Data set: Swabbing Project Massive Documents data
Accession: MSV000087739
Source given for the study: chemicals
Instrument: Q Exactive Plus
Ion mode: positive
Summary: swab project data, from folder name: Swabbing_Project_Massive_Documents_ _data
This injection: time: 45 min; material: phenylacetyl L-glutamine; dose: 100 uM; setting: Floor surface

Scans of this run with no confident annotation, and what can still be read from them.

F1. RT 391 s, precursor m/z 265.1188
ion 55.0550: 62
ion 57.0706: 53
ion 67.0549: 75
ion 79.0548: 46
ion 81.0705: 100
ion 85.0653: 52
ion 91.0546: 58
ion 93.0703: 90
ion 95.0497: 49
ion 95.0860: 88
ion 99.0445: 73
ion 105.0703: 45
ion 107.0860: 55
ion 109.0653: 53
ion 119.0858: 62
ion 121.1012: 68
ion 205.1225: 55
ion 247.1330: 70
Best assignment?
Composition C13H17N2O4+; not identified further. This scan alone may not settle the call.
Peaks:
121.1012 = C9H13+
119.0858 = C9H11+
109.0653 = C7H9O+
107.0860 = C8H11+
105.0703 = C8H9+
99.0445 = C5H7O2+
95.0860 = C7H11+
95.0497 = C6H7O+
93.0703 = C7H9+
91.0546 = C7H7+
85.0653 = C5H9O+
81.0705 = C6H9+
79.0548 = C6H7+
67.0549 = C5H7+
57.0706 = C4H9+
55.0550 = C4H7+

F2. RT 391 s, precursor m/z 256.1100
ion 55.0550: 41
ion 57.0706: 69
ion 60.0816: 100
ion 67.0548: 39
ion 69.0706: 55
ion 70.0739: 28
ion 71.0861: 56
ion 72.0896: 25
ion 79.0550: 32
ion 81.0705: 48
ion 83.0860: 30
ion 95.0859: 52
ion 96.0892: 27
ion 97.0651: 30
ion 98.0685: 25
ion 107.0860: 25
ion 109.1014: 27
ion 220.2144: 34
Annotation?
Ion formula probably C13H19ClNO2+. This scan alone may not settle the call.
Peaks:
109.1014 = C8H13+
107.0860 = C8H11+
97.0651 = C6H9O+
95.0859 = C7H11+
83.0860 = C6H11+
81.0705 = C6H9+
79.0550 = C6H7+
71.0861 = C5H11+
69.0706 = C5H9+
67.0548 = C5H7+
60.0816 = C3H10N+
57.0706 = C4H9+
55.0550 = C4H7+

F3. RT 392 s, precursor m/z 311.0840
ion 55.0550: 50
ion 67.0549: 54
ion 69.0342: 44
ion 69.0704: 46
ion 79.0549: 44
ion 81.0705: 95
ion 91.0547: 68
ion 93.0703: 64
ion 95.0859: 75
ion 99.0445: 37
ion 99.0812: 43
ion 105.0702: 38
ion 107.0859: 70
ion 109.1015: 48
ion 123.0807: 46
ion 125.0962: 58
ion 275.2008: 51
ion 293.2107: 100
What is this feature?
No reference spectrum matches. No formula scored well. By mass alone: 109.1015 C8H13+, 107.0859 C8H11+, 105.0702 C8H9+, 99.0812 C6H11O+, 95.0859 C7H11+, 93.0703 C7H9+, 91.0547 C7H7+, 81.0705 C6H9+, 79.0549 C6H7+, 69.0704 C5H9+, 69.0342 C4H5O+, 67.0549 C5H7+, 55.0550 C4H7+. Often a marker: 91.0547 (benzyl or tropylium); isomers are possible.

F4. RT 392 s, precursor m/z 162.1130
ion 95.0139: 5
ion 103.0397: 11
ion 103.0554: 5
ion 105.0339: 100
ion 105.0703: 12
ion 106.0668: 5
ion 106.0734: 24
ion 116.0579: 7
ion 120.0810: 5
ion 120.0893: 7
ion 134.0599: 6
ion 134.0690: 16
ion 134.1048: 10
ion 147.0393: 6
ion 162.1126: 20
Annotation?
Composition C7H16NO3+; not identified further. This scan alone may not settle the call. Much of the strong signal is not assigned to this ion.

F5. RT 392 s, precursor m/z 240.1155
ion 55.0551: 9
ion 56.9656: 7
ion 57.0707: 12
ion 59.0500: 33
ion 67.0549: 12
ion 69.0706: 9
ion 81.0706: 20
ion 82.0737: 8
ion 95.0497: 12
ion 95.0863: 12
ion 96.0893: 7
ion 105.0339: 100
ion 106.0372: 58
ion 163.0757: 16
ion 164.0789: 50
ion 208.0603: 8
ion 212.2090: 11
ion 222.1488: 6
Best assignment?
Likely formula C13H18ClNO ([M+H]+, ion C13H19ClNO+). This scan alone may not settle the call.
Peaks:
105.0339 = C7H5O+
95.0863 = C7H11+
95.0497 = C6H7O+
81.0706 = C6H9+
69.0706 = C5H9+
67.0549 = C5H7+
59.0500 = C3H7O+
57.0707 = C4H9+
55.0551 = C4H7+

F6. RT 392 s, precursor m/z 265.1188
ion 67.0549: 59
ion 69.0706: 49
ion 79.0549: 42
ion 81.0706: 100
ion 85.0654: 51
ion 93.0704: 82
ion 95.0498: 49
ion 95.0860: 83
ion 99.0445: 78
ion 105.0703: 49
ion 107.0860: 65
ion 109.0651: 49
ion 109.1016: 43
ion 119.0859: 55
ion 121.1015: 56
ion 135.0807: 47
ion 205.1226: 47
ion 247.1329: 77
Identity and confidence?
Composition C13H17N2O4+; not identified further. This scan alone may not settle the call.
Peaks:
135.0807 = C9H11O+
121.1015 = C9H13+
119.0859 = C9H11+
109.1016 = C8H13+
109.0651 = C7H9O+
107.0860 = C8H11+
105.0703 = C8H9+
99.0445 = C5H7O2+
95.0860 = C7H11+
95.0498 = C6H7O+
93.0704 = C7H9+
85.0654 = C5H9O+
81.0706 = C6H9+
79.0549 = C6H7+
69.0706 = C5H9+
67.0549 = C5H7+

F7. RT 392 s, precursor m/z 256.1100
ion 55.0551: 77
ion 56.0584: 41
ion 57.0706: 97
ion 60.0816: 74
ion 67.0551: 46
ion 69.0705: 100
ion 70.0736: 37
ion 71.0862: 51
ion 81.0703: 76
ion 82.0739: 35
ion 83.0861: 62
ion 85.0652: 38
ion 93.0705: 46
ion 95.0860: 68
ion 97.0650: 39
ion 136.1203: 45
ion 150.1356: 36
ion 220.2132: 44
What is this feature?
Likely formula C13H18ClNO2 ([M+H]+, ion C13H19ClNO2+). This scan alone may not settle the call.
Peaks:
97.0650 = C6H9O+
95.0860 = C7H11+
93.0705 = C7H9+
85.0652 = C5H9O+
83.0861 = C6H11+
81.0703 = C6H9+
71.0862 = C5H11+
69.0705 = C5H9+
67.0551 = C5H7+
60.0816 = C3H10N+
57.0706 = C4H9+
55.0551 = C4H7+

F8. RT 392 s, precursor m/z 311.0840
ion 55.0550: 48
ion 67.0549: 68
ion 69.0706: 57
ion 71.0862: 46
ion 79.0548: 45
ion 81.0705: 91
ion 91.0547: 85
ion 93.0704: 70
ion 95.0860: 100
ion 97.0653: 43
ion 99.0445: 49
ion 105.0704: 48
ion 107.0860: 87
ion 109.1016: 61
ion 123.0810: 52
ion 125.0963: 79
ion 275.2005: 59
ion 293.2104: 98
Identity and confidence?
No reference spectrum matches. No formula scored well. By mass alone: 109.1016 C8H13+, 107.0860 C8H11+, 105.0704 C8H9+, 95.0860 C7H11+, 93.0704 C7H9+, 91.0547 C7H7+, 81.0705 C6H9+, 79.0548 C6H7+, 71.0862 C5H11+, 69.0706 C5H9+, 67.0549 C5H7+, 55.0550 C4H7+. Often a marker: 91.0547 (benzyl or tropylium); isomers are possible.

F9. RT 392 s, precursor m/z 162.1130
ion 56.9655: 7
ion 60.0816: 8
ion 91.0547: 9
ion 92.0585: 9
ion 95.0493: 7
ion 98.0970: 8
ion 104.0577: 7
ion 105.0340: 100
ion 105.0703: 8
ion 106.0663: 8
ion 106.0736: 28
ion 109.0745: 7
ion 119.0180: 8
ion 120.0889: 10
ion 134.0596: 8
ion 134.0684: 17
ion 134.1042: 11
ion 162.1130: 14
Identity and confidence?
Ion formula probably C7H16NO3+. Much of the strong signal is not assigned to this ion.

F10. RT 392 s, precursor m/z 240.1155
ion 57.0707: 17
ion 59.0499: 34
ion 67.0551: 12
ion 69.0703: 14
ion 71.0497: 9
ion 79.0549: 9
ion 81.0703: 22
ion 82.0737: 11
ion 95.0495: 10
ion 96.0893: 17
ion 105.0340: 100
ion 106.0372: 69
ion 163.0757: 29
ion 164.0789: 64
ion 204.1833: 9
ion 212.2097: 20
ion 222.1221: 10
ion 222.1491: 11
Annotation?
Likely formula C13H18ClNO ([M+H]+, ion C13H19ClNO+). This scan alone may not settle the call.
Peaks:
105.0340 = C7H5O+
95.0495 = C6H7O+
81.0703 = C6H9+
79.0549 = C6H7+
71.0497 = C4H7O+
69.0703 = C5H9+
67.0551 = C5H7+
59.0499 = C3H7O+
57.0707 = C4H9+

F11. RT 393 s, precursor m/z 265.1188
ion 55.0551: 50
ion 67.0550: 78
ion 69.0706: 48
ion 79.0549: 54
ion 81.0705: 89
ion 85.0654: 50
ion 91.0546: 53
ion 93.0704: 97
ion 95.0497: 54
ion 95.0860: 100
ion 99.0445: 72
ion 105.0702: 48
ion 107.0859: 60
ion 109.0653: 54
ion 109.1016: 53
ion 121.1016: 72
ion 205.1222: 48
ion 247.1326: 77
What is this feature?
Composition C13H17N2O4+; not identified further. This scan alone may not settle the call.
Peaks:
121.1016 = C9H13+
109.1016 = C8H13+
109.0653 = C7H9O+
107.0859 = C8H11+
105.0702 = C8H9+
99.0445 = C5H7O2+
95.0860 = C7H11+
95.0497 = C6H7O+
93.0704 = C7H9+
91.0546 = C7H7+
85.0654 = C5H9O+
81.0705 = C6H9+
79.0549 = C6H7+
69.0706 = C5H9+
67.0550 = C5H7+
55.0551 = C4H7+

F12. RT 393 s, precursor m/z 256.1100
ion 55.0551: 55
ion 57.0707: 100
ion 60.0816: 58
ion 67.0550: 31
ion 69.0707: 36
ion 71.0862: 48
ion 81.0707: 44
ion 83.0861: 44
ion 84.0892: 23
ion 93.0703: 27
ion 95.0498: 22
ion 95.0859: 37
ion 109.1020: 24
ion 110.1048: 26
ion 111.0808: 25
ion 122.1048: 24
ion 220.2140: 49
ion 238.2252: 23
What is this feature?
Ion formula probably C13H19ClNO2+. This scan alone may not settle the call.
Peaks:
111.0808 = C7H11O+
109.1020 = C8H13+
95.0859 = C7H11+
95.0498 = C6H7O+
93.0703 = C7H9+
83.0861 = C6H11+
81.0707 = C6H9+
71.0862 = C5H11+
69.0707 = C5H9+
67.0550 = C5H7+
60.0816 = C3H10N+
57.0707 = C4H9+
55.0551 = C4H7+

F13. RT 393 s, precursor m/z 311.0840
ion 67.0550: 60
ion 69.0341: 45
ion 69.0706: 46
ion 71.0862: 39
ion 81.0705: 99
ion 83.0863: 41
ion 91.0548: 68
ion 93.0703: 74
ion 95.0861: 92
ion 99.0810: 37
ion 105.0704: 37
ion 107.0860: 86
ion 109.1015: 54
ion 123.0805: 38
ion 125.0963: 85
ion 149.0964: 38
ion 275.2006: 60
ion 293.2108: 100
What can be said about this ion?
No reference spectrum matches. No formula scored well. By mass alone: 109.1015 C8H13+, 107.0860 C8H11+, 105.0704 C8H9+, 95.0861 C7H11+, 93.0703 C7H9+, 91.0548 C7H7+, 83.0863 C6H11+, 81.0705 C6H9+, 71.0862 C5H11+, 69.0706 C5H9+, 69.0341 C4H5O+, 67.0550 C5H7+. Often a marker: 91.0548 (benzyl or tropylium); isomers are possible.

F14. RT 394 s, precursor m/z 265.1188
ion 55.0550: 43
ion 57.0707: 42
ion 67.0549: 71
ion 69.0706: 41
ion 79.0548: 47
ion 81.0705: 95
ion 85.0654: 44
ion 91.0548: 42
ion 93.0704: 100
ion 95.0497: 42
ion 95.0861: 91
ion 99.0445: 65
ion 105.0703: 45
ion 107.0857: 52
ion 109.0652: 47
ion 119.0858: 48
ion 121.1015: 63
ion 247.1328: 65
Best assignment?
Composition C13H17N2O4+; not identified further. This scan alone may not settle the call.
Peaks:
121.1015 = C9H13+
119.0858 = C9H11+
109.0652 = C7H9O+
107.0857 = C8H11+
105.0703 = C8H9+
99.0445 = C5H7O2+
95.0861 = C7H11+
95.0497 = C6H7O+
93.0704 = C7H9+
91.0548 = C7H7+
85.0654 = C5H9O+
81.0705 = C6H9+
79.0548 = C6H7+
69.0706 = C5H9+
67.0549 = C5H7+
57.0707 = C4H9+
55.0550 = C4H7+

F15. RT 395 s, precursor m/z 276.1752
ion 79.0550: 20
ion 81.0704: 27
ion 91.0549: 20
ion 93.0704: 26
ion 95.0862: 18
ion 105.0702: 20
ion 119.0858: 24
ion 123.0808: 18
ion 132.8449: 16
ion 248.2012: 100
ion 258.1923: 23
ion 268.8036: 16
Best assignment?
Ion formula probably C20H22N+. This scan alone may not settle the call.
